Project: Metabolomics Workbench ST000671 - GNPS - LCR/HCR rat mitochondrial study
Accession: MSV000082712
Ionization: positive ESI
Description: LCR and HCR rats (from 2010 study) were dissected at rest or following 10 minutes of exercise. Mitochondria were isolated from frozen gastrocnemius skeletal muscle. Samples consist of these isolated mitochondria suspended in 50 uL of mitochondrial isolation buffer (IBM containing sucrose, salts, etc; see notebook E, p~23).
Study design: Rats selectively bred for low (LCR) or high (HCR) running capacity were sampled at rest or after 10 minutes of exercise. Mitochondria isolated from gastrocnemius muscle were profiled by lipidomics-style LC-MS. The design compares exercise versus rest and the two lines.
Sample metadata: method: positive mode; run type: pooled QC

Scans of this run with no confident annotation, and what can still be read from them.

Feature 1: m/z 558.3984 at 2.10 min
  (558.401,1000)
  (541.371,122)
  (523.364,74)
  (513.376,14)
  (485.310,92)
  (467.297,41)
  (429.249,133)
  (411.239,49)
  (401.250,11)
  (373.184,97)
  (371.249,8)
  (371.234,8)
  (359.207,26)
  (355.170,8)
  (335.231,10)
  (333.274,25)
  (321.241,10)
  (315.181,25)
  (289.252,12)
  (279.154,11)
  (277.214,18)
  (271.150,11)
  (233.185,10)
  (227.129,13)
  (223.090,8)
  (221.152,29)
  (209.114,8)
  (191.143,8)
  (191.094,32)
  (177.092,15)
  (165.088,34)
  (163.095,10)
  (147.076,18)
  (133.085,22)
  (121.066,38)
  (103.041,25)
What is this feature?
Losses from the precursor: NH3 to 541.371, H2O + NH3 to 523.364, CH3NO to 513.376. Small ions: 147.076 C5H11N2O3+. Formula: undetermined. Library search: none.

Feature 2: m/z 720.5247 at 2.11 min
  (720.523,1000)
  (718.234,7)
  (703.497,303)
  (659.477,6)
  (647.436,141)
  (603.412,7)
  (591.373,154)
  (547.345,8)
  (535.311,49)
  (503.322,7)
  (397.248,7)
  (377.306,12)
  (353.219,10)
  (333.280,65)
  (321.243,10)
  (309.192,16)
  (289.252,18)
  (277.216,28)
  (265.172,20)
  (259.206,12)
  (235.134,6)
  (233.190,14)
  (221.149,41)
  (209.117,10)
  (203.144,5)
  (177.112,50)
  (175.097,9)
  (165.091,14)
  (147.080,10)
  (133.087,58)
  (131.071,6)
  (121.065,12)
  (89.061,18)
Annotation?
Ion formula probably C38H74NO11+. A better scan would help confirm this.
Annotated peaks: 720.523 = C38H74NO11+ precursor | 703.497 = C38H71O11+ (NH3 lost) | 647.436 = C34H63O11+ (C4H11N lost) | 591.373 = C30H55O11+ (C8H19N lost) | 535.311 = C26H47O11+ (C12H27N lost) | 333.280 = C22H37O2+ | 309.192 = C14H29O7+ | 289.252 = C20H33O+ | 277.216 = C18H29O2+ | 233.190 = C16H25O+ | 165.091 = C10H13O2+

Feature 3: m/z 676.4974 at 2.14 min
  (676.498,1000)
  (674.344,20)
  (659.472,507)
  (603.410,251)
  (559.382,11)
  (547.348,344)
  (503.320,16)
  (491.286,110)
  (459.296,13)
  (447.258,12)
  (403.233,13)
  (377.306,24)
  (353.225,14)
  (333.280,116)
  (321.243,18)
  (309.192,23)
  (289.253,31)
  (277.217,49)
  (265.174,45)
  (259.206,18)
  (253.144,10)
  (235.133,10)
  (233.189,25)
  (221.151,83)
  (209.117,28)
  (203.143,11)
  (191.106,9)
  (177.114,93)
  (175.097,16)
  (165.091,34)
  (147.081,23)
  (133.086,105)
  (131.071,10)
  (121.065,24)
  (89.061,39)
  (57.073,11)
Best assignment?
C36H70NO10+; most likely C36H66O10 as [M+NH4]+. No structure assigned. Likely class: Benzene and substituted derivatives.
Annotated peaks: 676.498 = C36H70NO10+ precursor | 659.472 = C36H67O10+ (NH3 lost) | 603.410 = C32H59O10+ (C4H11N lost) | 547.348 = C28H51O10+ (C8H19N lost) | 491.286 = C24H43O10+ (C12H27N lost) | 333.280 = C22H37O2+ | 309.192 = C14H29O7+ | 289.253 = C20H33O+ | 277.217 = C18H29O2+ | 233.189 = C16H25O+ | 209.117 = C12H17O3+ | 165.091 = C10H13O2+ | 147.081 = C10H11O+ | 121.065 = C8H9O+

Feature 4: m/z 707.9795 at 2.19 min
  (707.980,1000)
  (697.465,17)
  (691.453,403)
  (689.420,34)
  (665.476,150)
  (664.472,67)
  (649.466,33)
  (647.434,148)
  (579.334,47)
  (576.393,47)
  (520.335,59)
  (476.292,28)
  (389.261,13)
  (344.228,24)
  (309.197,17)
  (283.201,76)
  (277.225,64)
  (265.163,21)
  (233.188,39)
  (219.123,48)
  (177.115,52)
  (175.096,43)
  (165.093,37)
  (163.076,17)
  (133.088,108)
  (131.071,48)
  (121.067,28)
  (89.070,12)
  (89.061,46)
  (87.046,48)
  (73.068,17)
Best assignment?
Small ions: 131.071 C6H11O3+, 89.061 C4H9O2+. Formula: undetermined. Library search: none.

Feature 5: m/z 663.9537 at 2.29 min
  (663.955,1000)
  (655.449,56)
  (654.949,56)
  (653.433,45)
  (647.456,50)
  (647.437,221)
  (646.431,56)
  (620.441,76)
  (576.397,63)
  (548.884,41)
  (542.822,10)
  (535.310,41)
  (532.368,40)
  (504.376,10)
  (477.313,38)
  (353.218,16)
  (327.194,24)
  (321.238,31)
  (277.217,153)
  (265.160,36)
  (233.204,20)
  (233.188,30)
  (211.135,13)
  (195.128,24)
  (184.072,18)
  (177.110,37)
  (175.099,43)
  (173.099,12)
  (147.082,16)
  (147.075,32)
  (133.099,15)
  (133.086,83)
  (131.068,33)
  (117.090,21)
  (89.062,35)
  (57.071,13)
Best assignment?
Small ions: 133.086 C6H13O3+, 57.071 C4H9+. Formula: undetermined. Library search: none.

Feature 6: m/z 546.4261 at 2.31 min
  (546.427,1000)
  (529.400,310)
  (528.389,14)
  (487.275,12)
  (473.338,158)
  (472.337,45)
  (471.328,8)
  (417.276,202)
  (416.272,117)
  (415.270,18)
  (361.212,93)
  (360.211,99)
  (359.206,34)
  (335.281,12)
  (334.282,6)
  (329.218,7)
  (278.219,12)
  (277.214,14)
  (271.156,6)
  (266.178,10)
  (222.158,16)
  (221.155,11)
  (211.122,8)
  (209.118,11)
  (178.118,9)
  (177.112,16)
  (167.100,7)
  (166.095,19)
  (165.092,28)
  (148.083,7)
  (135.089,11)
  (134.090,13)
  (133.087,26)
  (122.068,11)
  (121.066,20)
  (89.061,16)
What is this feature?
Ion formula probably C30H58NO7+. The selected precursor is its M+2 isotope peak.

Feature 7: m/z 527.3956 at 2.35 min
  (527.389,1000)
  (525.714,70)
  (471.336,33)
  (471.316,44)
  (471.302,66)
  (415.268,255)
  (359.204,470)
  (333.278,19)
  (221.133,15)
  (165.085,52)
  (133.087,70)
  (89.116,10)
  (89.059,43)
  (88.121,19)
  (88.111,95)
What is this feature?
Small ions: 89.059 C4H9O2+, 88.111 C5H14N+. Formula: undetermined. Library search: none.

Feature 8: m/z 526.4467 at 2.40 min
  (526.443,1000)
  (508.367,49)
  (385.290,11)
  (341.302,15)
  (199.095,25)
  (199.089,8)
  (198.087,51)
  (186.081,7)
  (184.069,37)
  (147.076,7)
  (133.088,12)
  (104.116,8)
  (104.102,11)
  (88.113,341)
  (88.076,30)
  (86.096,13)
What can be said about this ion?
Small ions: 88.113 C5H14N+, 88.076 C4H10NO+. Formula: undetermined. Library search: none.

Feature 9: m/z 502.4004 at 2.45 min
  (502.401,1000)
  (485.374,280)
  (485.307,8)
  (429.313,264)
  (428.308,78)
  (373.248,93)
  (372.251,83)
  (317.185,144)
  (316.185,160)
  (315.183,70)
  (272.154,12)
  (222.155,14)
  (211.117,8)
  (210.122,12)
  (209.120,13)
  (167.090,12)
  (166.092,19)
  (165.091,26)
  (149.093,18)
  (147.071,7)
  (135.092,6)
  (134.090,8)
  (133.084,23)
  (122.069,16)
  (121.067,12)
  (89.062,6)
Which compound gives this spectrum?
Ion formula probably C28H54NO6+. The selected precursor is its M+2 isotope peak.

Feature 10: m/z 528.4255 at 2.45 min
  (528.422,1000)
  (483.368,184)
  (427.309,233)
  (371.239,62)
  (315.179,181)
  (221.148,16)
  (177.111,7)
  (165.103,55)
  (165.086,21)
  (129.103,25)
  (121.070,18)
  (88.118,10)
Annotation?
Losses from the precursor: C2H7N to 483.368. Ranked ion formulas (unconfirmed): C30H58NO6+ (52% of fragment height). Assuming C30H58NO6+: fragment formulas: 483.368 C28H51O6+, 427.309 C24H43O6+, 315.179 C16H27O6+. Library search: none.

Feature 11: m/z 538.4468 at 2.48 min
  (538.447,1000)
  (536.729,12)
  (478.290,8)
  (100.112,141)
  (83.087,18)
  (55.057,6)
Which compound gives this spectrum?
Small ions: 100.112 C6H14N+. Ranked ion formulas (unconfirmed): C32H60NO5+ (48% of fragment height). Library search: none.

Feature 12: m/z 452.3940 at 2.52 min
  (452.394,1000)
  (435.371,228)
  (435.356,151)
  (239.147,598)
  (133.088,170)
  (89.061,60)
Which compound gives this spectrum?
Ion formula probably C24H54NO6+.

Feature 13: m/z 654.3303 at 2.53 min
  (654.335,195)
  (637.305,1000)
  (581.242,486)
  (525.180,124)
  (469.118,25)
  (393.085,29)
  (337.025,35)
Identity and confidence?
Ion formula probably C33H54NO8P2+.
Candidates for C33H50O8P2 [M+NH4]+, with the chance of each: 43% CC(C)(C)c1ccc(OP2(=O)OCC3(CO2)COP(=O)(Oc2ccc(C(C)(C)C)cc2C(C)(C)C)OC3)c(C(C)(C)C)c1 | 57% something else
Annotated peaks: 654.335 = C33H54NO8P2+ precursor | 637.305 = C33H51O8P2+ (NH3 lost) | 581.242 = C29H43O8P2+ (C4H11N lost) | 525.180 = C25H35O8P2+ (C8H19N lost)

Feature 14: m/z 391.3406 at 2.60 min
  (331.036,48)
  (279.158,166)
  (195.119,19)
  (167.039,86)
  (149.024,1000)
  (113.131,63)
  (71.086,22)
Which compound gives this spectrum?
The ion is C22H47O5+. This ion alone may not settle the call.

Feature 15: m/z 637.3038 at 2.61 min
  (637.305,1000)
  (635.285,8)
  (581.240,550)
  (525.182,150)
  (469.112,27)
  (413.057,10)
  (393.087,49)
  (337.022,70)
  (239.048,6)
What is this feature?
Ion formula probably C33H51O8P2+. This ion alone may not settle the call.
Annotated peaks: 637.305 = C33H51O8P2+ precursor | 581.240 = C29H43O8P2+ (C4H8 lost) | 525.182 = C25H35O8P2+ (C8H16 lost) | 393.087 = C15H23O8P2+

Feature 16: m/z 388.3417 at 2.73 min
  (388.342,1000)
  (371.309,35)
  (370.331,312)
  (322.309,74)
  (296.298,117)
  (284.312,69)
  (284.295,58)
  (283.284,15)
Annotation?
C22H46NO4+; most likely C22H45NO4 as [M+H]+. No structure assigned.
Annotated peaks: 388.342 = C22H46NO4+ precursor | 370.331 = C22H44NO3+ (H2O lost) | 322.309 = C21H40NO+ (CH6O3 lost) | 284.295 = C18H38NO+ (C4H8O3 lost)
